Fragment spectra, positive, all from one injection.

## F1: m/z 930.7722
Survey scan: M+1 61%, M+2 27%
930.7786 19 C57H104NO8+ precursor
878.7288 23
877.7233 35 C57H97O6+
773.6282 20 C48H85O7+
615.4965 46 C39H67O5+
614.4832 36
613.4827 95 C39H65O5+
604.5363 40
603.5303 100
601.5148 42
493.3865 40 C30H53O5+
491.3704 50 C30H51O5+
275.2015 35 C18H27O2+
257.1949 16
-> Tentative composition C57H104NO8+. A better scan would help confirm this. Confidence 0.90. RT = 6.5 min Collision energy 20.

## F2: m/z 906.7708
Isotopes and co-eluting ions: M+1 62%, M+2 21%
906.7720 22 C55H104NO8+ precursor
871.7314 26
748.6039 22
747.6282 19
747.6005 23 C45H81NO7+•
616.4956 31
615.4955 100
590.4852 37
589.4808 81 C37H65O5+
578.5223 31
577.5184 84 C37H69O4+
492.3708 20 C29H50NO5+
491.3741 48 C30H51O5+
277.2159 44 C18H29O2+
-> The ion is C55H104NO8+. Likely class: Glycerolipids. Confidence 0.97. RT = 6.4 min Collision energy 20.

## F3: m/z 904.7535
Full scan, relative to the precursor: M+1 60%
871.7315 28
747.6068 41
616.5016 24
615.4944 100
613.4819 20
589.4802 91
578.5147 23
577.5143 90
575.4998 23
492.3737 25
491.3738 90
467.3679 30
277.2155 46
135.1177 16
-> Tentative composition C55H102NO8+. A better scan would help confirm this. RT = 6.4 min Collision energy 20.

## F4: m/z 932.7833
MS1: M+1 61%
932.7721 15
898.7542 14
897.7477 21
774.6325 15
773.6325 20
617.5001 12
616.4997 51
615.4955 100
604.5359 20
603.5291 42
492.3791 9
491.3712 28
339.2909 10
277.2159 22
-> Tentative composition C57H104NO8+. RT = 6.5 min Collision energy 20.

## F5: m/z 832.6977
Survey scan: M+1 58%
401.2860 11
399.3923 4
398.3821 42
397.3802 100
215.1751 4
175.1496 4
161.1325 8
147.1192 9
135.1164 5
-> The ion is C51H94NO7+. A better scan would help confirm this. RT = 6.4 min Collision energy 20.

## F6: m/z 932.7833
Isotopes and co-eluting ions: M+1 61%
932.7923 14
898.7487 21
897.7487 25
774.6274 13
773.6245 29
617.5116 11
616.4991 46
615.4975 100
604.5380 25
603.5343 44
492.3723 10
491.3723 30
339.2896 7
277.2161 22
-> Tentative composition C57H104NO8+. What was isolated is the M+2 isotope of that ion. Confidence 0.83. RT = 6.5 min Collision energy 20.

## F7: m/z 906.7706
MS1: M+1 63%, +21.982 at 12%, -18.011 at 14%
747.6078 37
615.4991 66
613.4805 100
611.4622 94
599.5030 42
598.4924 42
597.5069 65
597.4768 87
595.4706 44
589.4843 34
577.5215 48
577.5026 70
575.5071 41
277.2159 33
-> Tentative composition C55H104NO8+. A better scan would help confirm this. RT = 6.5 min Collision energy 20.

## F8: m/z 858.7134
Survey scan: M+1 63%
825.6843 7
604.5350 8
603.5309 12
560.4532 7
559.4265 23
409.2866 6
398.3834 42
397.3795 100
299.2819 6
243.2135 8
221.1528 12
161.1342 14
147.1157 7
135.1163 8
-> The ion is C53H96NO7+. A better scan would help confirm this. RT = 6.5 min Collision energy 20.

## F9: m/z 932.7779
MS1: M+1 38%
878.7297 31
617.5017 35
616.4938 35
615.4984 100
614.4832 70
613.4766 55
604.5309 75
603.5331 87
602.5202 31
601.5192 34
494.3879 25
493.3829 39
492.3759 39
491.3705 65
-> The ion is C57H104NO8+. Likely class: Glycerolipids. What was isolated is the M+2 isotope of that ion. Confidence 0.95. RT = 6.5 min Collision energy 20.

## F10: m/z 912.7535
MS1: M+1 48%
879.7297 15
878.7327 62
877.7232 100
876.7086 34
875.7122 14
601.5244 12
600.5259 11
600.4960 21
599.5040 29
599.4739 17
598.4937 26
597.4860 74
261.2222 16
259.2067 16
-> Tentative composition C57H100NO7+. Likely class: Glycerolipids. What was isolated is the M+2 isotope of that ion. Confidence 0.89. RT = 6.5 min Collision energy 20.

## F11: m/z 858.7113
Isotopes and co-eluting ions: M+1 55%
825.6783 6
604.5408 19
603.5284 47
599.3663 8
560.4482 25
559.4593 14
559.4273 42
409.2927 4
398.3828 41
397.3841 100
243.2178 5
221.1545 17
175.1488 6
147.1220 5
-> The ion is C53H96NO7+. A better scan would help confirm this. RT = 6.5 min Collision energy 20.

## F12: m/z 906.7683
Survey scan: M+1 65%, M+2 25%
906.7808 13 C55H104NO8+ precursor
872.7423 12 C55H100O7+•
871.7354 28 C55H99O7+
748.6064 16
747.6057 40
616.4990 36
615.4963 100
590.4818 19
589.4808 57 C37H65O5+
578.5236 32
577.5161 78 C37H69O4+
491.3973 11 C30H53NO4+•
491.3700 27 C37H47+
277.2167 55 C18H29O2+
-> The ion is C55H104NO8+. Likely class: Glycerolipids. Confidence 0.97. RT = 6.5 min Collision energy 20.

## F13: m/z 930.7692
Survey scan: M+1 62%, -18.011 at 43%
878.7258 29 C56H96NO6+
773.6168 30 C47H83NO7+•
616.4986 22
615.4927 100
614.4812 28
613.4808 65 C39H65O5+
604.5306 40 C38H70NO4+
603.5309 87
601.5186 44 C39H69O4+
493.3888 58 C30H53O5+
492.3738 30
491.3697 91 C37H47+
339.2831 25
277.2093 22
-> The ion is C57H104NO8+. Likely class: Glycerolipids. Confidence 0.94. RT = 6.5 min Collision energy 20.

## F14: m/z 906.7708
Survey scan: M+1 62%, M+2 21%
906.7747 19 C55H104NO8+ precursor
872.7432 19 C55H100O7+•
871.7361 29 C55H99O7+
748.6163 21
747.6044 43 C45H81NO7+•
616.4982 40
615.4941 100
590.4879 28 C37H66O5+•
589.4793 76 C37H65O5+
578.5197 28
577.5174 70 C37H69O4+
492.3725 23 C37H48+•
491.3770 38 C33H49NO2+•
277.2161 35 C18H29O2+
-> The ion is C55H104NO8+. Likely class: Glycerolipids. Confidence 0.97. RT = 6.5 min Collision energy 20.

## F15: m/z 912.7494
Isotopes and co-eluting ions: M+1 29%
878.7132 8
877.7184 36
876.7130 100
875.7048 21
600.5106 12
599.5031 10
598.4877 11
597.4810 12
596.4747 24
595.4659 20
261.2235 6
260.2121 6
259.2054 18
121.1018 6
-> Tentative composition C57H100NO7+. Likely class: Glycerolipids. What was isolated is the M+2 isotope of that ion. Confidence 0.90. RT = 6.4 min Collision energy 20.

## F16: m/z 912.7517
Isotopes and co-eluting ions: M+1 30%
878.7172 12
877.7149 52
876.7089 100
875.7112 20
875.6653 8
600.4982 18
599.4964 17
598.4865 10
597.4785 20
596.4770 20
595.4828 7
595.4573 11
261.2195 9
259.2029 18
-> The ion is C57H100NO7+. Likely class: Glycerolipids. What was isolated is the M+2 isotope of that ion. Confidence 0.91. RT = 6.5 min Collision energy 20.

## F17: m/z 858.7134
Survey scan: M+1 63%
825.6848 11 C52H91NO6+•
603.5015 12 C38H67O5+
599.5077 4
559.4315 11
399.3905 5
398.3793 38 C28H48N+
397.3818 100 C29H49+
243.2131 4
221.1470 5
217.1977 5
161.1324 7 C12H17+
135.1226 5
128.9707 5
121.1046 6
-> Tentative composition C53H96NO7+. Likely class: Steroids and steroid derivatives. Confidence 0.87. RT = 6.5 min Collision energy 20.

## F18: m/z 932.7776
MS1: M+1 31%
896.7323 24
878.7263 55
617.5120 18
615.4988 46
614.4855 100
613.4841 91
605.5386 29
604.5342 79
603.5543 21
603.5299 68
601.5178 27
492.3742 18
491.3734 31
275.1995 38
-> The ion is C57H104NO8+. Likely class: Glycerolipids. What was isolated is the M+2 isotope of that ion. Confidence 0.95. RT = 6.4 min Collision energy 20.

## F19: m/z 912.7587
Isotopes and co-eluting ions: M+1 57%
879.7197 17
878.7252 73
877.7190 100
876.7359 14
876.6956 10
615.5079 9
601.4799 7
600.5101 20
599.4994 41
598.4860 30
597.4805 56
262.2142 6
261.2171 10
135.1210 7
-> The ion is C57H102NO7+. RT = 6.5 min Collision energy 20.

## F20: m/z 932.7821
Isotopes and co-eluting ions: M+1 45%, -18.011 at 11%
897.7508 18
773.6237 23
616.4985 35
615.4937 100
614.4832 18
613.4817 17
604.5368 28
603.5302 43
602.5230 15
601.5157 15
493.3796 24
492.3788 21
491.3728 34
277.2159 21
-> Tentative composition C57H104NO8+. What was isolated is the M+2 isotope of that ion. RT = 6.5 min Collision energy 20.

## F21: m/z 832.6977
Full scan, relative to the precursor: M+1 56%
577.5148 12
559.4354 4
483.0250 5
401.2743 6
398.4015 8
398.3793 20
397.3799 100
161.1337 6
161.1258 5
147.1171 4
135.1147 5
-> The ion is C51H94NO7+. A better scan would help confirm this. RT = 6.5 min Collision energy 20.

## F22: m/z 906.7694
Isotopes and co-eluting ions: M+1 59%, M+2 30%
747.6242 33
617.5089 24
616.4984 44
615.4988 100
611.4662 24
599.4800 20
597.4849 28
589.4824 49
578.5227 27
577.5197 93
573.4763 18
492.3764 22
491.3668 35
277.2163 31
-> Tentative composition C55H104NO8+. A better scan would help confirm this. RT = 6.5 min Collision energy 20.

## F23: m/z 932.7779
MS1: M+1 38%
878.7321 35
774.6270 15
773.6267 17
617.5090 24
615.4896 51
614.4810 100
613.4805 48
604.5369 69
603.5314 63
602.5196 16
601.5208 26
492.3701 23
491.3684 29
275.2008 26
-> The ion is C57H104NO8+. Likely class: Glycerolipids. What was isolated is the M+2 isotope of that ion. Confidence 0.95. RT = 6.5 min Collision energy 20.

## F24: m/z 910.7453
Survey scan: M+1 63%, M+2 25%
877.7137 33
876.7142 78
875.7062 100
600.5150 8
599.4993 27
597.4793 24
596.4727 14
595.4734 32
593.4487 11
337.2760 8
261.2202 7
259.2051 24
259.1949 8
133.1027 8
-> The ion is C57H100NO7+. A better scan would help confirm this. RT = 6.5 min Collision energy 20.

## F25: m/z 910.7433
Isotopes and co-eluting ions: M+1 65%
878.7166 16
877.7273 45
876.7159 64 C57H96O6+•
875.7053 100
600.4935 13
599.4999 34 C39H67O4+
598.4857 13
597.4852 28 C39H65O4+
596.4757 11
595.4688 30 C39H63O4+
315.2324 10 C21H31O2+
261.2167 9
259.2057 19 C18H27O+
121.1019 7 C9H13+
-> The ion is C57H100NO7+. Likely class: Glycerolipids. Confidence 0.99. RT = 6.5 min Collision energy 20.

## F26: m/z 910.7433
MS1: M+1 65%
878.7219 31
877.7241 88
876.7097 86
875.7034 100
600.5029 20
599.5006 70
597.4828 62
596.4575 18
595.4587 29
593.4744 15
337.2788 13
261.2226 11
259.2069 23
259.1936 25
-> The ion is C57H100NO7+. RT = 6.5 min Collision energy 20.

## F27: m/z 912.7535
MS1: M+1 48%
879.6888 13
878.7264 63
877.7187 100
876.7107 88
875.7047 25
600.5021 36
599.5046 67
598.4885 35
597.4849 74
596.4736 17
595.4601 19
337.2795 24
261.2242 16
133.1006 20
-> The ion is C57H100NO7+. Likely class: Glycerolipids. What was isolated is the M+2 isotope of that ion. Confidence 0.92. RT = 6.5 min Collision energy 20.

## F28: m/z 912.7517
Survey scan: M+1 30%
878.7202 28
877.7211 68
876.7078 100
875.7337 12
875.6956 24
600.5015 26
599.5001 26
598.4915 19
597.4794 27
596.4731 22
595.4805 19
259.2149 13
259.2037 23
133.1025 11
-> The ion is C57H100NO7+. Likely class: Glycerolipids. What was isolated is the M+2 isotope of that ion. Confidence 0.92. RT = 6.5 min Collision energy 20.

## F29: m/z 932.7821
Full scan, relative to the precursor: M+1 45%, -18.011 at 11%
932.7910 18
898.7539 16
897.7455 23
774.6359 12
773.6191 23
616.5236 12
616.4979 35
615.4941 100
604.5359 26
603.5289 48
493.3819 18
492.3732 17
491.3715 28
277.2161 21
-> The ion is C57H104NO8+. What was isolated is the M+2 isotope of that ion. RT = 6.5 min Collision energy 20.

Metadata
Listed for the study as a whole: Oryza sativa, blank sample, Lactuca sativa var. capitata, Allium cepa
Instrument: Waters Xevo G2 Q-Tof
Sample: cultivar: Kurofune edamame; tissue: seed; organism: Glycine max
Dataset: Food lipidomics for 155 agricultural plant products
